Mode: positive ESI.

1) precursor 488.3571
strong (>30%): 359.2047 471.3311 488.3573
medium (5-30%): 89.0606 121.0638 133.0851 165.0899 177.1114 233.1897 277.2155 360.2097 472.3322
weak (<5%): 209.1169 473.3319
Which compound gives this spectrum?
Likely CC(C)(C)CC(C)(C)c1ccc(OCCOCCOCCOCCOCCOCCO)cc1 (C26H46O7, [M+NH4]+). Estimated probability 0.77. Retention 13.2 min.
Ranked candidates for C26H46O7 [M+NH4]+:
CC(C)(C)CC(C)(C)c1ccc(OCCOCCOCCOCCOCCOCCO)cc1 (77%)
something else (23%)
Fragment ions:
m/z 488.3573 precursor
m/z 471.3311 C26H47O7+ (loss of NH3)
m/z 359.2047 C18H31O7+ (*c1ccc(OCCOCCOCCOCCOCCOCCO)cc1)
m/z 233.1897 C16H25O+ (*CCOc1ccc(C(C)(C)CC(C)(C)C)cc1)
m/z 209.1169 C12H17O3+
m/z 165.0899 C10H13O2+
m/z 121.0638 C8H9O+

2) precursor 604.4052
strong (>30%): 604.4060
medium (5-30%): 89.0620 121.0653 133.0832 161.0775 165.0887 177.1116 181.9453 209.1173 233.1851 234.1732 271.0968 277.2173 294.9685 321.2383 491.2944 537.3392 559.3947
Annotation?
Best ion formula, uncertain: C28H62NO10S+. This spectrum alone may not be enough to confirm it. Retention 13.4 min.

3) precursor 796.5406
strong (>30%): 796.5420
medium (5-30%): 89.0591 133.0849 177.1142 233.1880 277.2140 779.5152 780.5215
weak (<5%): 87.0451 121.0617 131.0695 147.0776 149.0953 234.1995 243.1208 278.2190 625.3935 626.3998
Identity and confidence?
Best ion formula, uncertain: C40H78NO14+. Estimated probability 0.85. Retention 13.2 min.
Fragment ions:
m/z 796.5420 precursor
m/z 779.5152 C40H75O14+ (loss of NH3)
m/z 277.2140 C18H29O2+
m/z 243.1208 C12H19O5+
m/z 233.1880 C16H25O+
m/z 177.1142 C11H15NO+•
m/z 149.0953 C10H13O+
m/z 133.0849 C6H13O3+
m/z 131.0695 C6H11O3+
m/z 89.0591 C4H9O2+

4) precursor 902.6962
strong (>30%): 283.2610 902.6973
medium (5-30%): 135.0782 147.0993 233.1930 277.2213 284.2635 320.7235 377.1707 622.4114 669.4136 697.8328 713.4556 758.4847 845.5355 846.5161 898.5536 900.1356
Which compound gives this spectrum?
Best ion formula, uncertain: C50H96NO12+. A better scan would help confirm this. Estimated probability 0.79. Retention 13.5 min.
Fragment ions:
m/z 902.6973 precursor
m/z 622.4114 C31H60NO11+
m/z 377.1707 C24H25O4+
m/z 283.2610 C18H35O2+

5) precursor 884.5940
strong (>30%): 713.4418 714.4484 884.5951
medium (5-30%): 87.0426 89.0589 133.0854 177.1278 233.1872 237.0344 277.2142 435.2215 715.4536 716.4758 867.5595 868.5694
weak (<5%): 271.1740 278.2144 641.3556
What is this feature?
Low-mass fragments fit 89.0589 C4H9O2+, 87.0426 C4H7O2+. No confident formula. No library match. Retention 13.2 min.

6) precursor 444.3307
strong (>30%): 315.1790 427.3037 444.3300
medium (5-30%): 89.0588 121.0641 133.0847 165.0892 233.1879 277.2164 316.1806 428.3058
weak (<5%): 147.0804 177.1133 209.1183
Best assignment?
Likely CC(C)(C)CC(C)(C)c1ccc(OCCOCCOCCOCCOCCO)cc1 (C24H42O6, [M+NH4]+). Class: Benzene and substituted derivatives. Estimated probability 0.75. Retention 13.2 min.
Ranked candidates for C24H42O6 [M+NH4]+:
CC(C)(C)CC(C)(C)c1ccc(OCCOCCOCCOCCOCCO)cc1 (75%)
CCCCCC(C)(C)c1ccc(OCCOCCOCCOCCOCCO)cc1 (5%)
something else (20%)
Fragment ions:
m/z 444.3300 precursor
m/z 427.3037 C24H43O6+ (loss of NH3)
m/z 315.1790 C16H27O6+ (*c1ccc(OCCOCCOCCOCCOCCO)cc1)
m/z 233.1879 C16H25O+ (*CCOc1ccc(C(C)(C)CC(C)(C)C)cc1)
m/z 165.0892 C10H13O2+
m/z 147.0804 C10H11O+
m/z 121.0641 C8H9O+

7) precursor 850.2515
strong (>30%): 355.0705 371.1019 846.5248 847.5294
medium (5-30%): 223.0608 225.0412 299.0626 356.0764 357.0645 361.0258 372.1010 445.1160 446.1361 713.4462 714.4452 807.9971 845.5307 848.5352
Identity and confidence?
Reads as siloxane background ion. A better scan would help confirm this. Estimated probability 0.93. Retention 13.4 min.

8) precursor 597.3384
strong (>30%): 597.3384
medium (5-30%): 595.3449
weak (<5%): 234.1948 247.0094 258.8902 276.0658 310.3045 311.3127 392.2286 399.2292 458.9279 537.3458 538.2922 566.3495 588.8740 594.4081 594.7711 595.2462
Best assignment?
Best ion formula, uncertain: C30H54KO9+. Another ion of the same compound would help confirm this. Retention 13.4 min.

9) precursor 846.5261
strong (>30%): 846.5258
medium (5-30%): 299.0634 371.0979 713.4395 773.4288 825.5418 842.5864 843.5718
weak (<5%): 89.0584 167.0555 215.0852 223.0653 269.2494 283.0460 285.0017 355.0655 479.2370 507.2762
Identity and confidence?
Best ion formula, uncertain: C36H80NO20+. Another ion of the same compound would help confirm this. Retention 13.3 min.

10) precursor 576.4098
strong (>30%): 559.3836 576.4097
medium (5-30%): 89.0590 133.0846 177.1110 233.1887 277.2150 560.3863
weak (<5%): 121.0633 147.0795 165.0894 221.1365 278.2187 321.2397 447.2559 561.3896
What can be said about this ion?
Likely Anapoe-X-114, CC(C)(C)CC(C)(C)c1ccc(OCCOCCOCCOCCOCCOCCOCCOCCO)cc1 (C30H54O9, [M+NH4]+). Estimated probability 0.75. Retention 13.2 min.
Ranked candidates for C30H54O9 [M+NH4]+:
Anapoe-X-114, CC(C)(C)CC(C)(C)c1ccc(OCCOCCOCCOCCOCCOCCOCCOCCO)cc1 (75%)
CCCCCCCCc1ccc(OCCOCCOCCOCCOCCOCCOCCOCCO)cc1 (4%)
something else (21%)
Fragment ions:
m/z 576.4097 precursor
m/z 559.3836 C30H55O9+ (loss of NH3)
m/z 447.2559 C22H39O9+ (*c1ccc(OCCOCCOCCOCCOCCOCCOCCOCCO)cc1)
m/z 277.2150 C18H29O2+ (*CCOCCOc1ccc(C(C)(C)CC(C)(C)C)cc1)
m/z 233.1887 C16H25O+ (*CCOc1ccc(C(C)(C)CC(C)(C)C)cc1)
m/z 221.1365 C10H21O5+ (*CCOCCOCCOCCOCCO)
m/z 177.1110 C8H17O4+ (*CCOCCOCCOCCO)
m/z 165.0894 C10H13O2+
m/z 147.0795 C10H11O+
m/z 133.0846 C6H13O3+ (*CCOCCOCCO)
m/z 121.0633 C8H9O+
m/z 89.0590 C4H9O2+ (*CCOCCO)

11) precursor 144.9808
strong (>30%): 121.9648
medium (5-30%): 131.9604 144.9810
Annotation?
Reads as inorganic or metal-containing ion. Estimated probability 0.80. Retention 13.3 min.

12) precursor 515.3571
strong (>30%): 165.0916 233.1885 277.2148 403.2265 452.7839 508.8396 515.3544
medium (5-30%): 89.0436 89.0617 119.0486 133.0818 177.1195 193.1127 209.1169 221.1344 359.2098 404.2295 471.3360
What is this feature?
Best ion formula, uncertain: C28H51O8+. Some main peaks are unassigned, so the spectrum may be mixed. Retention 13.3 min.

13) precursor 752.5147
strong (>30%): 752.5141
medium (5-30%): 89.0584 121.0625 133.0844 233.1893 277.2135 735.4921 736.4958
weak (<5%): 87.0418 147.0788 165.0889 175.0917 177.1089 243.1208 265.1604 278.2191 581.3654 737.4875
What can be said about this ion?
Tentatively CC(C)(C)CC(C)(C)c1ccc(OCCOCCOCCOCCOCCOCCOCCOCCOCCOCCOCCOCCO)cc1 or a related isomer (C38H70O13, [M+NH4]+). Estimated probability 0.52. Retention 13.1 min.
Ranked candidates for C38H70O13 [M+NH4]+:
CC(C)(C)CC(C)(C)c1ccc(OCCOCCOCCOCCOCCOCCOCCOCCOCCOCCOCCOCCO)cc1 (47%)
CCCCCCCCc1ccc(OCCOCCOCCOCCOCCOCCOCCOCCOCCOCCOCCOCCO)cc1 (12%)
something else (41%)
Fragment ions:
m/z 752.5141 precursor
m/z 277.2135 C18H29O2+
m/z 243.1208 C12H19O5+
m/z 233.1893 C16H25O+
m/z 165.0889 C10H13O2+
m/z 147.0788 C10H11O+
m/z 133.0844 C6H13O3+
m/z 89.0584 C4H9O2+

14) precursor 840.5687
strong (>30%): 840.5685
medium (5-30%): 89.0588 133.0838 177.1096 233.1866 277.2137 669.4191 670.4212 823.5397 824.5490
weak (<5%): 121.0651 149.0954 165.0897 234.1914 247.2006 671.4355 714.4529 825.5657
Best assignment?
Composition C42H82NO15+; not identified further. A better scan would help confirm this. Retention 13.3 min.

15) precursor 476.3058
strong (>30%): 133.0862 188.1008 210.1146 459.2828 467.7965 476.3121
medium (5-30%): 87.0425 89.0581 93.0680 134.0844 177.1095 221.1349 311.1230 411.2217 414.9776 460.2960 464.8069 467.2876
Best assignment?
Low-mass fragments fit 89.0581 C4H9O2+, 87.0425 C4H7O2+. Possible markers: 89.0581 (polyethylene glycol unit). No confident formula. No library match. Retention 13.4 min.

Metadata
Organism or sample type: Citrus sinensis
Mass spectrometer: maXis 4G
Material: leaf
Extract: ethanol (100%)
Study: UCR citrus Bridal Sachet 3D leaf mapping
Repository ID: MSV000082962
